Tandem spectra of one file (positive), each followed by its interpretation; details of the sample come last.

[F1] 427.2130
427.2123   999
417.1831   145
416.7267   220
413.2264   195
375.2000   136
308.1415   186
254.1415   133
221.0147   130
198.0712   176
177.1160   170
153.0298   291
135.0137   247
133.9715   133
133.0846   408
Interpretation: No confident match or formula. RT 170 s.

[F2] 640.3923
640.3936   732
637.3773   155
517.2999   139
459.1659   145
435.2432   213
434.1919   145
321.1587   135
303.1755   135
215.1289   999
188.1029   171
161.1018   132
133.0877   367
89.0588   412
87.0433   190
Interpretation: By mass alone: 89.0588 C4H9O2+, 87.0433 C4H7O2+. Possible markers: 89.0588 (polyethylene glycol unit). RT 285 s.

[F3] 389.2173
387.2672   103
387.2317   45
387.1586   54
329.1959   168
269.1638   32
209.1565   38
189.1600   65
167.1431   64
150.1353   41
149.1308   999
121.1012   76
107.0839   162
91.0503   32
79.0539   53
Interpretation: Tentative composition C19H33O8+. Another ion of the same compound would help confirm this. Some main peaks are unassigned, so the spectrum may be mixed. RT 315 s.

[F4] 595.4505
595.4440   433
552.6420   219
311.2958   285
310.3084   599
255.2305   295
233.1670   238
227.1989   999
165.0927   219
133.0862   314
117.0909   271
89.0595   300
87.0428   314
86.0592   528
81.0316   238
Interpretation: By mass alone: 133.0862 C6H13O3+, 89.0595 C4H9O2+, 86.0592 C4H8NO+. Possible markers: 133.0862 (polyethylene glycol unit), 89.0595 (polyethylene glycol unit). RT 530 s.

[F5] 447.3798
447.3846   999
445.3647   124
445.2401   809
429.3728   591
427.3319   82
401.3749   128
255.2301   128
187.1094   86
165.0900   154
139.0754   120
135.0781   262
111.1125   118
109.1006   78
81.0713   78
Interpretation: Composition C29H51O3+; not identified further. A better scan would help confirm this. RT 572 s.

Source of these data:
Organism or sample type: Homo sapiens
Instrument: maXis
Study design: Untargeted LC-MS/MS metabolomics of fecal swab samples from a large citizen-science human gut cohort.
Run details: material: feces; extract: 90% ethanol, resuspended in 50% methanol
Data set: AmericanGut3K dataset
